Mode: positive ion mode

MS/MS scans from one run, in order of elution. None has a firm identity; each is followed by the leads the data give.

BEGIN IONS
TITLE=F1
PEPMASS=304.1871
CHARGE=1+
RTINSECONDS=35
86.0965 100 C5H12N+
157.1336 62 C8H17N2O+ (loss of C5H9NO4)
187.1444 54 C9H19N2O2+ (loss of C4H7NO3)
185.1288 20 C9H17N2O2+ (loss of C4H9NO3)
127.0505 18 C5H7N2O2+ (loss of C8H19NO3)
132.1021 16 C6H14NO2+ (loss of C7H12N2O3)
215.1389 15 C10H19N2O3+ (loss of C3H7NO2)
101.0710 12 C4H9N2O+
74.0603 11 C3H8NO+
201.1234 10 C9H17N2O3+ (loss of C4H9NO2)
111.1170 9 C8H15+ (loss of C5H11N3O5)
143.1181 8 C7H15N2O+ (loss of C6H11NO4)
84.0809 7 C5H10N+
251.1756 6
87.0998 6
158.1368 5
171.1127 5 C8H15N2O2+ (loss of C5H11NO3)
286.1765 5 C13H24N3O4+ (loss of H2O)
120.0657 4 C4H10NO3+ (loss of C9H16N2O2)
88.0394 4 C3H6NO2+
72.0810 4 C4H10N+
102.0551 4 C4H8NO2+
142.1227 4
201.0867 4
142.0867 3
253.8805 3
143.0337 3
145.0610 3
END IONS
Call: C13H26N3O5+; most likely C13H25N3O5 as [M+H]+. No structure assigned.
Chance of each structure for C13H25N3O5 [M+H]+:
- Ile-Ala-Thr, CCC(C)C(N)C(=O)NC(C)C(=O)NC(C(=O)O)C(C)O 0.23
- Ile-Thr-Ala, CCC(C)C(N)C(=O)NC(C(=O)NC(C)C(=O)O)C(C)O 0.04
- none of these 0.73

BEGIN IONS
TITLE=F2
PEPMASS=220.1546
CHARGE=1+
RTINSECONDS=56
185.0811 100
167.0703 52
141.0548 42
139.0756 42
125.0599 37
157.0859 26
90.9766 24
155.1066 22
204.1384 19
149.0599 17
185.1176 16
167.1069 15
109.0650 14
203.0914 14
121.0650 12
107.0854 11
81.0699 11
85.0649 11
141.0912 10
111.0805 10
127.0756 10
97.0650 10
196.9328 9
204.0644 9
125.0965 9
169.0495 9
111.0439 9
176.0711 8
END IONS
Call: C10H22NO4+; most likely C10H18O4 as [M+NH4]+. No structure assigned. Some main peaks are unassigned, so the spectrum may be mixed.

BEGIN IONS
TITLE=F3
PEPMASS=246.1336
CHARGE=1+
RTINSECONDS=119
132.0293 100 C4H6NO4+ (loss of C7H14O)
213.1122 52
124.0872 49
86.0237 40 C3H4NO2+ (loss of C8H16O3)
153.0910 34 C9H13O2+ (loss of C2H7NO3)
171.0651 26 C8H11O4+ (loss of C3H9NO)
86.0965 20 C5H12N+ (loss of C6H8O5)
195.1017 20
193.0862 15 C11H13O3+ (loss of 2 H2O + NH3)
211.0965 13 C11H15O4+ (loss of H2O + NH3)
104.0343 12 C3H6NO3+ (loss of C8H14O2)
125.0598 10 C7H9O2+ (loss of C4H11NO3)
111.0441 10 C6H7O2+ (loss of C5H13NO3)
224.9270 10
153.0546 10 C8H9O3+ (loss of C3H11NO2)
200.1286 10 C10H18NO3+ (loss of CH2O2)
231.0866 9
102.0550 9 C4H8NO2+ (loss of C7H12O3)
109.0651 8 C7H9O+ (loss of C4H11NO4)
123.0803 7 C8H11O+ (loss of C3H9NO4)
151.0754 7 C9H11O2+ (loss of C2H9NO3)
167.1070 6 C10H15O2+ (loss of CH5NO3)
229.1070 6 C11H17O5+ (loss of NH3)
246.1334 6 C11H20NO5+ (precursor)
183.1020 6 C10H15O3+ (loss of CH5NO2)
71.0858 6 C5H11+ (loss of C6H9NO5)
97.0648 6 C6H9O+ (loss of C5H11NO4)
129.0547 5 C6H9O3+ (loss of C5H11NO2)
END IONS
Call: C11H20NO5+; most likely C11H19NO5 as [M+H]+. No structure assigned. This scan alone may not settle the call.

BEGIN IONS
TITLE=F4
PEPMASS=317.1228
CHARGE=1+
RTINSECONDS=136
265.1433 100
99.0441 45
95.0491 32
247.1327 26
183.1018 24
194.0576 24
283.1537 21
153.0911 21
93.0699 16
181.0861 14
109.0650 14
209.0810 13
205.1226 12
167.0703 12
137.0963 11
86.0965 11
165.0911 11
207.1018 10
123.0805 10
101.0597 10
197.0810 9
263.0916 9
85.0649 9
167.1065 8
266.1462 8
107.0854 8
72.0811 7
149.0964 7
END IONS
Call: By mass alone: 165.0911 C10H13O2+, 153.0911 C9H13O2+, 149.0964 C10H13O+, 137.0963 C9H13O+, 123.0805 C8H11O+, 109.0650 C7H9O+, 107.0854 C8H11+, 101.0597 C5H9O2+, 99.0441 C5H7O2+, 95.0491 C6H7O+, 93.0699 C7H9+, 86.0965 C5H12N+, 85.0649 C5H9O+, 72.0811 C4H10N+.

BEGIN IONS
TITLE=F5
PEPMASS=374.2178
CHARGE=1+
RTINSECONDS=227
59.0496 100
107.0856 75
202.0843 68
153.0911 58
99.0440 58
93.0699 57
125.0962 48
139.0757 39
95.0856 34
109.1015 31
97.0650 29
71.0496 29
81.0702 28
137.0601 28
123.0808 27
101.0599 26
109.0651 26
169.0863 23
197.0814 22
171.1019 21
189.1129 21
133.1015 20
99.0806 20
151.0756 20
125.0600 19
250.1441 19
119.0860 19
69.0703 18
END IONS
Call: Ranked ion formulas (unconfirmed): C18H32NO7+ (score 0.83, explains 100%). If right, neutral C18H28O7, [M+NH4]+. If C18H32NO7+: fragments: 197.0814 C10H13O4+, 189.1129 C9H17O4+, 171.1019 C9H15O3+, 169.0863 C9H13O3+, 153.0911 C9H13O2+, 151.0756 C9H11O2+, 139.0757 C8H11O2+, 137.0601 C8H9O2+, 133.1015 C10H13+, 125.0962 C8H13O+, 125.0600 C7H9O2+, 123.0808 C8H11O+, 119.0860 C9H11+, 109.1015 C8H13+, 109.0651 C7H9O+, 107.0856 C8H11+, 101.0599 C5H9O2+, 99.0806 C6H11O+, 99.0440 C5H7O2+, 97.0650 C6H9O+, 95.0856 C7H11+, 93.0699 C7H9+, 81.0702 C6H9+, 71.0496 C4H7O+, 69.0703 C5H9+, 59.0496 C3H7O+.

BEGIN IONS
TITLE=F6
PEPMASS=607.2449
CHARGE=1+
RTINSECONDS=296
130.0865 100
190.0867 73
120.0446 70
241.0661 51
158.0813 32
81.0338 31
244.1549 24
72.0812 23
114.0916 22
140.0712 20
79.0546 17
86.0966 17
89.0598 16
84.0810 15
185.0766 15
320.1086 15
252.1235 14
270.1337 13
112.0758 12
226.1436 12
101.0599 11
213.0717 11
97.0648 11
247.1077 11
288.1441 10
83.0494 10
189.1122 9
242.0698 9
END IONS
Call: By mass alone: 158.0813 C7H12NO3+, 140.0712 C7H10NO2+, 130.0865 C6H12NO2+, 114.0916 C6H12NO+, 112.0758 C6H10NO+, 101.0599 C5H9O2+, 97.0648 C6H9O+, 89.0598 C4H9O2+, 86.0966 C5H12N+, 84.0810 C5H10N+, 83.0494 C5H7O+, 81.0338 C5H5O+, 79.0546 C6H7+, 72.0812 C4H10N+. Possible markers: 89.0598 (polyethylene glycol unit), 86.0966 (leucine or isoleucine immonium), 84.0810 (lysine or pipecolate immonium). Ranked ion formulas (unconfirmed): C24H39N4O14+ (score 0.48, explains 100%).

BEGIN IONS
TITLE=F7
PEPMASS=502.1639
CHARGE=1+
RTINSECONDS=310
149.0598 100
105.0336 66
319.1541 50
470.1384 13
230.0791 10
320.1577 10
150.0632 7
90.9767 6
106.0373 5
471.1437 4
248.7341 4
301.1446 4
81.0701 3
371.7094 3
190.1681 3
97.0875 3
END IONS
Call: Neutral losses: CH4O to 470.1384. Ranked ion formulas (unconfirmed): C24H28N3O7S+ (score 0.21, explains 82%).

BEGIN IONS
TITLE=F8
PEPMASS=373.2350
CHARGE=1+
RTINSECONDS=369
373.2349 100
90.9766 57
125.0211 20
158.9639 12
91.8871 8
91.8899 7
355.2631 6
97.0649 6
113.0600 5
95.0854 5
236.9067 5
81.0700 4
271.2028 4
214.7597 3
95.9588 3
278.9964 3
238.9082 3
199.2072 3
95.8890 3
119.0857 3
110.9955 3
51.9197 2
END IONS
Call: By mass alone: 119.0857 C9H11+, 113.0600 C6H9O2+, 97.0649 C6H9O+, 95.0854 C7H11+, 81.0700 C6H9+.

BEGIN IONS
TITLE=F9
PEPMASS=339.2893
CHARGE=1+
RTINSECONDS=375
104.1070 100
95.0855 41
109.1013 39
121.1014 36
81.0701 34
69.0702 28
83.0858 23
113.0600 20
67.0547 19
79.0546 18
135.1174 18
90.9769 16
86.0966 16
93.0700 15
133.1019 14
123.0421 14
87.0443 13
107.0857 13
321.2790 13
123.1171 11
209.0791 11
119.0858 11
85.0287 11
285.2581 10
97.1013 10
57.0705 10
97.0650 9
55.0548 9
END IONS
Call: Neutral losses: H2O to 321.2790, 3 H2O to 285.2581. By mass alone: 135.1174 C10H15+, 123.1171 C9H15+, 121.1014 C9H13+, 119.0858 C9H11+, 113.0600 C6H9O2+, 109.1013 C8H13+, 107.0857 C8H11+, 104.1070 C5H14NO+, 97.1013 C7H13+, 97.0650 C6H9O+, 95.0855 C7H11+, 93.0700 C7H9+, 87.0443 C4H7O2+, 86.0966 C5H12N+, 85.0287 C4H5O2+, 83.0858 C6H11+, 81.0701 C6H9+, 79.0546 C6H7+, 69.0702 C5H9+, 67.0547 C5H7+, 57.0705 C4H9+, 55.0548 C4H7+. Possible markers: 104.1070 (choline), 86.0966 (leucine or isoleucine immonium).

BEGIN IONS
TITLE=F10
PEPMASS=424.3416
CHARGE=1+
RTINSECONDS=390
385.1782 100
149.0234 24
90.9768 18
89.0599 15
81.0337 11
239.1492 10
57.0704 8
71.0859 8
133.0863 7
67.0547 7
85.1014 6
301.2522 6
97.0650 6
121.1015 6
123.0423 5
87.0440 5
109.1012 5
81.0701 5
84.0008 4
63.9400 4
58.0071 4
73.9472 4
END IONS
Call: By mass alone: 133.0863 C6H13O3+, 121.1015 C9H13+, 97.0650 C6H9O+, 89.0599 C4H9O2+, 85.1014 C6H13+, 81.0337 C5H5O+, 71.0859 C5H11+, 67.0547 C5H7+, 57.0704 C4H9+. Possible markers: 89.0599 (polyethylene glycol unit).

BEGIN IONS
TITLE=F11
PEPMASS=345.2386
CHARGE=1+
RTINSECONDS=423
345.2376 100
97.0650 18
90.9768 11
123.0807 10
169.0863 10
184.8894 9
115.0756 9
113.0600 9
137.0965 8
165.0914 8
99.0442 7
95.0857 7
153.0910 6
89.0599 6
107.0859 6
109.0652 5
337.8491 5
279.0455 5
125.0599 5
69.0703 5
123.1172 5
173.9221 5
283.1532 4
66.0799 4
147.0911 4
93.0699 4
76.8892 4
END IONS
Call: By mass alone: 169.0863 C9H13O3+, 165.0914 C10H13O2+, 137.0965 C9H13O+, 125.0599 C7H9O2+, 123.1172 C9H15+, 123.0807 C8H11O+, 115.0756 C6H11O2+, 113.0600 C6H9O2+, 109.0652 C7H9O+, 107.0859 C8H11+, 99.0442 C5H7O2+, 97.0650 C6H9O+, 95.0857 C7H11+, 93.0699 C7H9+, 89.0599 C4H9O2+, 69.0703 C5H9+. Possible markers: 89.0599 (polyethylene glycol unit).

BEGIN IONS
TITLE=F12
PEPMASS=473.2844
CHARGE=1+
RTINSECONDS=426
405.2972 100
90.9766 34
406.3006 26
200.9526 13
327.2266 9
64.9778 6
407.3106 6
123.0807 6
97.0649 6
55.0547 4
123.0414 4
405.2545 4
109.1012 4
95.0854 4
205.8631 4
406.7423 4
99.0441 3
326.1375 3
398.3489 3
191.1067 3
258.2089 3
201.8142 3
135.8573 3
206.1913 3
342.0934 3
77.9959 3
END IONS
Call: By mass alone: 123.0807 C8H11O+, 97.0649 C6H9O+.
